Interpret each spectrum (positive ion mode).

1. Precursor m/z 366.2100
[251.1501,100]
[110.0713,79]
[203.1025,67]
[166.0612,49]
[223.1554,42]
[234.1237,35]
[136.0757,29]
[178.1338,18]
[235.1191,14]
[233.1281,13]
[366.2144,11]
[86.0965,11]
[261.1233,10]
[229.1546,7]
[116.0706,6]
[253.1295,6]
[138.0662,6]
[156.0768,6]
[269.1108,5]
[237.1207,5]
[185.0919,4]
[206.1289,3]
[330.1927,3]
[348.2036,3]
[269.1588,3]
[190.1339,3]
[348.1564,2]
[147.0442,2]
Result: By mass alone: 156.0768 C6H10N3O2+, 138.0662 C6H8N3O+, 136.0757 C8H10NO+, 116.0706 C5H10NO2+, 110.0713 C5H8N3+, 86.0965 C5H12N+. Commonly read as 136.0757 (tyrosine immonium), 110.0713 (histidine immonium), though other structures fit. Elutes at 0.6 min.

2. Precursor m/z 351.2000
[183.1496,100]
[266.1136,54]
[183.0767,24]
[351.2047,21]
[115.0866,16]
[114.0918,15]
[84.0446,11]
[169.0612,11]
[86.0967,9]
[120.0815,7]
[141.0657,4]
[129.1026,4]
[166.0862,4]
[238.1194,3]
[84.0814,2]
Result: By mass alone: 169.0612 C7H9N2O3+, 120.0815 C8H10N+, 115.0866 C5H11N2O+, 114.0918 C6H12NO+, 86.0967 C5H12N+, 84.0446 C4H6NO+. Elutes at 2.1 min.

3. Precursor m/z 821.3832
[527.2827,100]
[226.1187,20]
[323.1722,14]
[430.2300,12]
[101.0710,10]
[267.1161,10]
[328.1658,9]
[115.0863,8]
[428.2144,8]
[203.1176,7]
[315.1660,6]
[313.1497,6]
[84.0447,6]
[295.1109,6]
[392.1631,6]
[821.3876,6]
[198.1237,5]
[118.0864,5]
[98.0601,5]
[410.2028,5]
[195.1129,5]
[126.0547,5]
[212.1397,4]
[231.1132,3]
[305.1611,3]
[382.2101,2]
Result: By mass alone: 118.0864 C5H12NO2+, 115.0863 C5H11N2O+, 101.0710 C4H9N2O+, 98.0601 C5H8NO+, 84.0447 C4H6NO+. Elutes at 2.5 min.

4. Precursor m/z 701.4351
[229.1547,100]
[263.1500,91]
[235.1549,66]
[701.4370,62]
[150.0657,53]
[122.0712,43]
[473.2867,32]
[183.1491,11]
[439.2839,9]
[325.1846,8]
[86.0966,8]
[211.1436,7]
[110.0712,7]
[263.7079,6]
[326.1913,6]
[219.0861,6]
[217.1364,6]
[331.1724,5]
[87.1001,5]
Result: Ion formula probably C35H57N8O7+. Estimated probability 0.73. Elutes at 3.1 min.
Annotated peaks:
  701.4370 = C35H57N8O7+ precursor
  473.2867 = C24H37N6O4+
  439.2839 = C28H39O4+
  331.1724 = C12H23N6O5+
  229.1547 = C11H21N2O3+
  219.0861 = C9H15O6+
  211.1436 = C11H19N2O2+
  183.1491 = C10H19N2O+
  150.0657 = C7H8N3O+
  122.0712 = C6H8N3+
  110.0712 = C5H8N3+
  86.0966 = C5H12N+

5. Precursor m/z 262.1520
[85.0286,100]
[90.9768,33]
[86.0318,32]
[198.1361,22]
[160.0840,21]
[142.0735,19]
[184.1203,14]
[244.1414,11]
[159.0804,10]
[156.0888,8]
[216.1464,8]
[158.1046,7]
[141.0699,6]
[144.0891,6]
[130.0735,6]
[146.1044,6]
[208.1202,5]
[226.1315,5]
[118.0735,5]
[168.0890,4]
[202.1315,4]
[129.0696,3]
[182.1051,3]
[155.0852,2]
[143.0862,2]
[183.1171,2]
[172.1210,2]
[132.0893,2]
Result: Ion formula probably C16H21O3+. The selected precursor is its M+1 isotope peak. Elutes at 4.3 min.

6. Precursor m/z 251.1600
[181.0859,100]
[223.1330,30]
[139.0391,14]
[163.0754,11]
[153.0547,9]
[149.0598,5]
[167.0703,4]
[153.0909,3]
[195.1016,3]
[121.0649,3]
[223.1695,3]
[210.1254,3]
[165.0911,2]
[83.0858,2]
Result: No annotation. Elutes at 5.3 min.

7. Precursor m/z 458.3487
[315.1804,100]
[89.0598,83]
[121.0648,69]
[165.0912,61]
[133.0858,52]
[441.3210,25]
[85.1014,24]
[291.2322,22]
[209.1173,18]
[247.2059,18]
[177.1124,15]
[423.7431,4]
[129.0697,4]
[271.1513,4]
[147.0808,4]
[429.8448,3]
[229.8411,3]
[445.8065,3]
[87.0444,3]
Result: [M+NH4]+ of C25H44O6; a weak lead is CCCCCCCCCc1ccc(OCCOCCOCCOCCOCCO)cc1 or something close to it. Class: Benzene and substituted derivatives. Estimated probability 0.51. Elutes at 5.4 min.
Annotated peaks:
  441.3210 = C25H45O6+ (NH3 lost)
  315.1804 = C16H27O6+
  247.2059 = C17H27O+
  209.1173 = C12H17O3+
  165.0912 = C10H13O2+
  121.0648 = C8H9O+
  85.1014 = C6H13+
Possible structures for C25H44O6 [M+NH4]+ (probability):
  CCCCCCC(C)(C)c1ccc(OCCOCCOCCOCCOCCO)cc1: 0.28
  CCCCCCCCCc1ccc(OCCOCCOCCOCCOCCO)cc1: 0.14
  not listed: 0.58

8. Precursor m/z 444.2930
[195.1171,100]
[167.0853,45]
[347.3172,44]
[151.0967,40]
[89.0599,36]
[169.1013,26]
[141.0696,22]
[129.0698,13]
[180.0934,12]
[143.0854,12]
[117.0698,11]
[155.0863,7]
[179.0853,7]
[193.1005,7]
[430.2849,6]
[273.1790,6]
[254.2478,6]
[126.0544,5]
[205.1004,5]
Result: Tentative formulas, best first: C21H43NNaO7+ (88% of fragment height). Top candidate: [M+Na]+ of C21H43NO7. If C21H43NNaO7+: peaks explained: 347.3172 C20H43O4+, 254.2478 C16H32NO+, 195.1171 C15H15+, 193.1005 C15H13+, 179.0853 C14H11+, 169.1013 C13H13+, 167.0853 C13H11+, 155.0863 C12H11+, 151.0967 C6H15O4+, 143.0854 C11H11+, 141.0696 C11H9+, 129.0698 C10H9+, 126.0544 C6H8NO2+, 117.0698 C9H9+, 89.0599 C4H9O2+. Elutes at 5.4 min.

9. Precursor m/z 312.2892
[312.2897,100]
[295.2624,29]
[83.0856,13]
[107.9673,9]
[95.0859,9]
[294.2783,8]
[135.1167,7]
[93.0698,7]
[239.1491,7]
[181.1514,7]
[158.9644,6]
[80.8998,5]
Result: Tentatively the lipid NAE 17:1 (C19H37NO2, [M+H]+). Estimated probability 0.57. Elutes at 5.5 min.
Annotated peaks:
  312.2897 = C19H38NO2+ precursor
  295.2624 = C19H35O2+ (NH3 lost)
  294.2783 = C19H36NO+ (H2O lost)
  135.1167 = C10H15+
  95.0859 = C7H11+
  93.0698 = C7H9+
  83.0856 = C6H11+

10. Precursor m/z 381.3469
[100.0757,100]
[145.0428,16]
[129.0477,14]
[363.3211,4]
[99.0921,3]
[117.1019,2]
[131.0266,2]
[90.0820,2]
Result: Ion formula probably C23H45N2O2+. Estimated probability 0.78. Elutes at 5.5 min.
Annotated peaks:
  100.0757 = C5H10NO+

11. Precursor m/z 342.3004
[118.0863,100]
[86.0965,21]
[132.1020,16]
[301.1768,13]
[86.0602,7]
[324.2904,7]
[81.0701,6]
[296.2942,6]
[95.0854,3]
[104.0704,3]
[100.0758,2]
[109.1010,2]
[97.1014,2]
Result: C20H40NO3+; most likely C20H39NO3 as [M+H]+. No structure assigned. Class: Carboxylic acids and derivatives. This scan alone may not settle the call. Estimated probability 0.90. Elutes at 5.6 min.
Annotated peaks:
  324.2904 = C20H38NO2+ (H2O lost)
  296.2942 = C19H38NO+ (CH2O2 lost)
  132.1020 = C6H14NO2+
  118.0863 = C5H12NO2+
  86.0965 = C5H12N+
  86.0602 = C4H8NO+
  81.0701 = C6H9+

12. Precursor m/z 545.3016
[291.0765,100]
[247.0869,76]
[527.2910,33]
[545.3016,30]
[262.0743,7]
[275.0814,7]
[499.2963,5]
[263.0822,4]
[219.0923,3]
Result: Ion formula probably C33H41N2O5+. Estimated probability 0.77. Elutes at 6.0 min.
Annotated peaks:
  545.3016 = C33H41N2O5+ precursor
  527.2910 = C33H39N2O4+ (H2O lost)
  499.2963 = C32H39N2O3+ (CH2O2 lost)
  291.0765 = C17H11N2O3+
  275.0814 = C17H11N2O2+
  247.0869 = C16H11N2O+

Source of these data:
Organisms in the study include: Pseudomonas, Bacillus
Instrument: Q Exactive
Medium: LB
Time: 96 hours
Study: Pseud Bac timecourse
